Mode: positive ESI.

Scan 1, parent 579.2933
# >30%
301.140 [C16H22NaO4+]
# 5-30%
82.943 118.843 121.107 159.114 189.136 198.971 209.138 [C9H21O5+] 221.162 229.128 231.091 235.073 [C14H12NaO2+] 245.072 252.949 267.113 271.930 286.958 297.132 300.072 302.149 306.017 311.227 337.102 339.878 353.202 358.155 367.903 373.250 383.169 387.195 [C24H28NaO3+] 419.252 420.242 487.252 [C31H35O5+] 487.294 522.278 536.157
Call: Best ion formula, uncertain: C32H44NaO8+. (p = 0.56). tR 6.7 min.

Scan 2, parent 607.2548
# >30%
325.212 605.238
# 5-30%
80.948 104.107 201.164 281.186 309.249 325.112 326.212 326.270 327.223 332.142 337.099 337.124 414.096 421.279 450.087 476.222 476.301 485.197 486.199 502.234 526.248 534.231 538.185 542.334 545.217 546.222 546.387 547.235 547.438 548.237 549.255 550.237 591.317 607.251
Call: Best ion formula, uncertain: C35H35N4O6+. tR 7.8 min.

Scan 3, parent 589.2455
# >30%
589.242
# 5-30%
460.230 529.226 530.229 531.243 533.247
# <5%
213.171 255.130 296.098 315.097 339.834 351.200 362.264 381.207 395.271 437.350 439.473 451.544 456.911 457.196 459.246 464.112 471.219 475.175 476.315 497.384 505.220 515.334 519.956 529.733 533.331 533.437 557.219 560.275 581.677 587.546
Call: Neutral losses: CH4O to 557.219, C2H4O2 to 529.226. Formula: undetermined. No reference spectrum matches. tR 8.1 min.

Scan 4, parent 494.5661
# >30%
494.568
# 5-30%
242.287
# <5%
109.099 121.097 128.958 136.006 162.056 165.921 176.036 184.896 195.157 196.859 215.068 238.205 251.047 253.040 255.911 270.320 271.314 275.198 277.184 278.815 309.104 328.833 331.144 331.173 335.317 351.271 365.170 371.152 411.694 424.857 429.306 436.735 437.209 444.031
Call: Best ion formula, uncertain: C34H72N+. This scan alone may not settle the call. tR 9.7 min.

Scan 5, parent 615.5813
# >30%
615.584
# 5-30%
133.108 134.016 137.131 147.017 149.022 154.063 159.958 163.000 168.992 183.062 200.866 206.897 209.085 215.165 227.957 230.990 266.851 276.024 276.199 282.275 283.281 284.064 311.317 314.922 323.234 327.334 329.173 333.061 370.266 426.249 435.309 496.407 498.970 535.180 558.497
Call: Best ion formula, uncertain: C38H76N2NaO2+. Another ion of the same compound would help confirm this. tR 10.5 min.

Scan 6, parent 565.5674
# >30%
282.280 [C18H36NO+] 299.304 [C18H39N2O+] 310.311 [C20H40NO+] 327.337 [C20H43N2O+]
# 5-30%
57.071 [C4H9+] 151.017 162.059 169.059 211.098 241.070 251.136 254.820 256.074 263.894 267.120 279.938 281.298 283.285 284.285 289.903 294.033 298.110 300.308 301.369 309.325 [C20H41N2+] 310.385 311.313 312.315 325.318 328.342 337.109 352.953 370.211 417.299 521.272 525.010
Call: Tentatively N-[2-(hexadecanoylamino)ethyl]octadecanamide, CCCCCCCCCCCCCCCCCC(=O)NCCNC(=O)CCCCCCCCCCCCCCC or a related isomer (C36H72N2O2, [M+H]+). (p = 0.69). tR 10.5 min.
Possible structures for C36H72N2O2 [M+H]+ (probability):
- N-[2-(hexadecanoylamino)ethyl]octadecanamide, CCCCCCCCCCCCCCCCCC(=O)NCCNC(=O)CCCCCCCCCCCCCCC (69%)
- none of these (31%)

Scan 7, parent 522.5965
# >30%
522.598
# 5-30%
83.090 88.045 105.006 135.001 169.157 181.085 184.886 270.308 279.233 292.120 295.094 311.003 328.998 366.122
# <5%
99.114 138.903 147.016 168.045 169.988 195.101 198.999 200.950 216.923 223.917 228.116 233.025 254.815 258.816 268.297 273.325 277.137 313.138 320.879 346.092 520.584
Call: Best ion formula, uncertain: C36H76N+. tR 11.2 min.

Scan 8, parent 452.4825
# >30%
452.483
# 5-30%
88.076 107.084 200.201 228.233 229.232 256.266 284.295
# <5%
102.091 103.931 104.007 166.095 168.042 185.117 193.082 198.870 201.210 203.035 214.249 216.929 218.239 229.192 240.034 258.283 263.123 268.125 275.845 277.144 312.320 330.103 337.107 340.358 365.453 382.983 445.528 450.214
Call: Best ion formula, uncertain: C30H62NO+. tR 11.9 min.

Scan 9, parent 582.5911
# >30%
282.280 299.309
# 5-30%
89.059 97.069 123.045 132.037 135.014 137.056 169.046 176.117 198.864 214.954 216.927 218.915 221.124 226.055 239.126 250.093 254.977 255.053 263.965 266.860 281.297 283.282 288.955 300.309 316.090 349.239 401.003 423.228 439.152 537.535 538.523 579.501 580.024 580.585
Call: Neutral losses: C2H7N to 537.535. Fragments with one fitting formula: 123.045 C7H7O2+, 89.059 C4H9O2+. Formula: undetermined. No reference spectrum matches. tR 12.3 min.

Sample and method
Source: Porites
Instrument: maXis
Study design: Coral (Porites) samples were collected to allow 3D visualization of the coral metabolome.
Material: coral tissue
Data set: 3D Coral Metabolomics
Repository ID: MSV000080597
